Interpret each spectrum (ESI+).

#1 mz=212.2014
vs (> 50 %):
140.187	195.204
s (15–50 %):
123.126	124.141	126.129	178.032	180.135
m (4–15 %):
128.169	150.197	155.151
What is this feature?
Best ion formula, uncertain: C13H26NO+. Some main peaks are unassigned, so the spectrum may be mixed. It comes off at 1615 s.

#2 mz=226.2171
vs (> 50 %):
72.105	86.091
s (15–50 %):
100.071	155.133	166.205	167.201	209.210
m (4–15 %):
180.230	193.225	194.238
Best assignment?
Best ion formula, uncertain: C14H28NO+. A better scan would help confirm this. Some main peaks are unassigned, so the spectrum may be mixed. It comes off at 1615 s.

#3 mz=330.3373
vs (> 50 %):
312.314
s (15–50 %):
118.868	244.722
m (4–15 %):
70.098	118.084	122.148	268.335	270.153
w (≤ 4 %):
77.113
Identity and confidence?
Best ion formula, uncertain: C20H44NO2+. Some main peaks are unassigned, so the spectrum may be mixed. It comes off at 1619 s.

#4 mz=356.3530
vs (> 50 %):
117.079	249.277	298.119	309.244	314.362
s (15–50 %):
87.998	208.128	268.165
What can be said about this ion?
Best ion formula, uncertain: C22H46NO2+. It comes off at 1623 s.

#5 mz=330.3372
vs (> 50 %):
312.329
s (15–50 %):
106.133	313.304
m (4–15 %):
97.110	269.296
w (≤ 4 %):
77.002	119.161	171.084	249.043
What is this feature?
Best ion formula, uncertain: C20H44NO2+. It comes off at 1629 s.

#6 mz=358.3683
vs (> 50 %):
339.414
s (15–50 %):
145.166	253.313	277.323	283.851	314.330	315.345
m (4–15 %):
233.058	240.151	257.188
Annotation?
Best ion formula, uncertain: C22H48NO2+. It comes off at 1631 s.

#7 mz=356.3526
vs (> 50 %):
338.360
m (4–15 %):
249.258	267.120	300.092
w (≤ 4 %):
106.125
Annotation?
The ion is C22H46NO2+. Some main peaks are unassigned, so the spectrum may be mixed. It comes off at 1633 s.

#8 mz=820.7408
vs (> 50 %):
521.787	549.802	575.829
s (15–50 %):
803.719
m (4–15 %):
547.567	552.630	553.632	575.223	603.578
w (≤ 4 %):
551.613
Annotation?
Best ion formula, uncertain: C51H98NO6+. Some main peaks are unassigned, so the spectrum may be mixed. It comes off at 1636 s.

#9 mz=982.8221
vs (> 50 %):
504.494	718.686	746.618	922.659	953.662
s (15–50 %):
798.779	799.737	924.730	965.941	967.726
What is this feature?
The ion is C58H113NO8P+. This ion alone may not settle the call. It comes off at 1637 s.

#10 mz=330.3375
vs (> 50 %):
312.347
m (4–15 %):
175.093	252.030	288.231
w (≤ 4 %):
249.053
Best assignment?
Best ion formula, uncertain: C20H44NO2+. Some main peaks are unassigned, so the spectrum may be mixed. It comes off at 1638 s.

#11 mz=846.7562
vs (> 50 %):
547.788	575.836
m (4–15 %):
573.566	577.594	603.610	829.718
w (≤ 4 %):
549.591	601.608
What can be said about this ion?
Best ion formula, uncertain: C53H100NO6+. A better scan would help confirm this. Some main peaks are unassigned, so the spectrum may be mixed. It comes off at 1639 s.

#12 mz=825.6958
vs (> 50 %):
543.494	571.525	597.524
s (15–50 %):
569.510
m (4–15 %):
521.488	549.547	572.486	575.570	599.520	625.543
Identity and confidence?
The ion is C51H94NaO6+. A better scan would help confirm this. It comes off at 1640 s.

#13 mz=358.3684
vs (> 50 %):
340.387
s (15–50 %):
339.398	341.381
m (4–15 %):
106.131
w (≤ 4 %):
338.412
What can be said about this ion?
Best ion formula, uncertain: C22H48NO2+. Some main peaks are unassigned, so the spectrum may be mixed. It comes off at 1641 s.

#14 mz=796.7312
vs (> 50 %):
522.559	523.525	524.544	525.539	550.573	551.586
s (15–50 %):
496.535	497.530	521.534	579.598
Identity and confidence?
Best ion formula, uncertain: C49H96NO6+. The selected precursor is its M+2 isotope peak. It comes off at 1642 s.

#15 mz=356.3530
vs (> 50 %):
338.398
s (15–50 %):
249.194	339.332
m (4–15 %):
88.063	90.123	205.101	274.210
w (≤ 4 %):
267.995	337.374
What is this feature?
The ion is C22H46NO2+. Some main peaks are unassigned, so the spectrum may be mixed. It comes off at 1643 s.

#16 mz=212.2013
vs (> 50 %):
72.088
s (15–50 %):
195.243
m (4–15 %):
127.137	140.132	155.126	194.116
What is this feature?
Best ion formula, uncertain: C13H26NO+. Some main peaks are unassigned, so the spectrum may be mixed. It comes off at 1644 s.

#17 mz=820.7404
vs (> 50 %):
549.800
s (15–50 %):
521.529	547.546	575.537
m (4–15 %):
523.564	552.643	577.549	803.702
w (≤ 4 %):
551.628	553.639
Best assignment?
Best ion formula, uncertain: C51H98NO6+. A better scan would help confirm this. Some main peaks are unassigned, so the spectrum may be mixed. It comes off at 1646 s.

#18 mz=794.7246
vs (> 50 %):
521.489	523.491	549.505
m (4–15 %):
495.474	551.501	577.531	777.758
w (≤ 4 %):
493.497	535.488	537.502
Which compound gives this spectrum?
Best ion formula, uncertain: C49H96NO6+. It comes off at 1646 s.

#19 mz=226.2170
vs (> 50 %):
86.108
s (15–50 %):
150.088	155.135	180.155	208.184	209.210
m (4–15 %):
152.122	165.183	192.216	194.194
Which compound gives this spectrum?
Best ion formula, uncertain: C14H28NO+. It comes off at 1647 s.

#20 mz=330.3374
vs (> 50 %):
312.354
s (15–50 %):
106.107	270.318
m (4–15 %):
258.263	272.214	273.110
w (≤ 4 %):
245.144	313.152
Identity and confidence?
Best ion formula, uncertain: C20H44NO2+. Some main peaks are unassigned, so the spectrum may be mixed. It comes off at 1648 s.

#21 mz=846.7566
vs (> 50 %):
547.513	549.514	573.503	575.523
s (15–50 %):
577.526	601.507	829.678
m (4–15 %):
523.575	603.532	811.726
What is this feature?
Best ion formula, uncertain: C53H100NO6+. It comes off at 1648 s.

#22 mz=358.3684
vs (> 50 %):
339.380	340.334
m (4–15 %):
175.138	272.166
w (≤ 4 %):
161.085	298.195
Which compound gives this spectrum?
[M+NH4]+ of C22H44O2; a weak lead is Butyl stearate, CCCCCCCCCCCCCCCCCC(=O)OCCCC or something close to it. It comes off at 1650 s.
Possible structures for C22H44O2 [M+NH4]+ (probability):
Butyl stearate, CCCCCCCCCCCCCCCCCC(=O)OCCCC (0.35)
behenic-acid, CCCCCCCCCCCCCCCCCCCCCC(=O)O (0.06)
Decyl laurate, CCCCCCCCCCCC(=O)OCCCCCCCCCC (0.03)
not listed (0.56)

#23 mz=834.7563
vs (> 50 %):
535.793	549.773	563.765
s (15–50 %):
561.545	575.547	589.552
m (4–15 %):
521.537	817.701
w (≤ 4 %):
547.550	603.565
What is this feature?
The ion is C52H100NO6+. A better scan would help confirm this. Some main peaks are unassigned, so the spectrum may be mixed. It comes off at 1652 s.

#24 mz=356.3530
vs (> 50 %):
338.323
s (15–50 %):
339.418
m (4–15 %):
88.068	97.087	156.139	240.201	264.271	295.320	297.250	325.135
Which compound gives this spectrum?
The ion is C22H46NO2+. Some main peaks are unassigned, so the spectrum may be mixed. It comes off at 1654 s.

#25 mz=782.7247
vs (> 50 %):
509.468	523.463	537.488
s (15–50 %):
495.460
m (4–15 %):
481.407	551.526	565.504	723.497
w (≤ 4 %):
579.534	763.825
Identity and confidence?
The ion is C48H96NO6+. It comes off at 1657 s.

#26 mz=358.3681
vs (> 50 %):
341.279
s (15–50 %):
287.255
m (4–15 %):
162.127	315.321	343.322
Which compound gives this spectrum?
Best ion formula, uncertain: C22H48NO2+. It comes off at 1659 s.

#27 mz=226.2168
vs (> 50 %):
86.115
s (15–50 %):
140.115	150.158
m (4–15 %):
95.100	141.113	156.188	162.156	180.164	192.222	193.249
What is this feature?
Best ion formula, uncertain: C14H28NO+. A better scan would help confirm this. Some main peaks are unassigned, so the spectrum may be mixed. It comes off at 1659 s.

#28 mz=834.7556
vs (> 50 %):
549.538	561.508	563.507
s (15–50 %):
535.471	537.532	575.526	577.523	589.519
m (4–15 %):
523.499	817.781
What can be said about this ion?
The ion is C52H100NO6+. It comes off at 1661 s.

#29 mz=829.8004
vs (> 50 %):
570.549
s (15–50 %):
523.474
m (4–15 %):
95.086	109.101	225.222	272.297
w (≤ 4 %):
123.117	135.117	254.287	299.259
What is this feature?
Low-mass fragments fit 109.101 C8H13+, 95.086 C7H11+. Formula: undetermined. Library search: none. It comes off at 1664 s.

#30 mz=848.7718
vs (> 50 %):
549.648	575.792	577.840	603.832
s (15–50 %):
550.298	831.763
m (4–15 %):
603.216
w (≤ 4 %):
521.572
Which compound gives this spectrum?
Best ion formula, uncertain: C53H102NO6+. Some main peaks are unassigned, so the spectrum may be mixed. It comes off at 1665 s.

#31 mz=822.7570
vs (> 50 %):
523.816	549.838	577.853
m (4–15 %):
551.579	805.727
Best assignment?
Best ion formula, uncertain: C51H100NO6+. A better scan would help confirm this. Some main peaks are unassigned, so the spectrum may be mixed. It comes off at 1666 s.

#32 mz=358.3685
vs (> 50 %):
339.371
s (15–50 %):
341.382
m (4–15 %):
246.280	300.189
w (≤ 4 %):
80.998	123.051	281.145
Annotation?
Best ion formula, uncertain: C22H48NO2+. It comes off at 1669 s.

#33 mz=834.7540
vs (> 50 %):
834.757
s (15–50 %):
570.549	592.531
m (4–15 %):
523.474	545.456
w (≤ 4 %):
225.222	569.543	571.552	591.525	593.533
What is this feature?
Best ion formula, uncertain: C52H100NO6+. A better scan would help confirm this. It comes off at 1669 s.
Assigned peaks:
834.757 = C52H100NO6+ precursor
592.531 = C37H70NO4+
523.474 = C33H63O4+
225.222 = C15H29O+

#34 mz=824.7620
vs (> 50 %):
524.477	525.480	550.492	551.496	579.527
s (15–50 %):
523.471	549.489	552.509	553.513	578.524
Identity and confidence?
Best ion formula, uncertain: C51H100NO6+. The selected precursor is its M+2 isotope peak. It comes off at 1669 s.

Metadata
Organism or sample type: Homo sapiens
MS platform: LTQ Orbitrap Velos
Sample: strain: HEK293T; time: 48 h; material: cells; treatment: viral protein NSP10 plasmid
Title: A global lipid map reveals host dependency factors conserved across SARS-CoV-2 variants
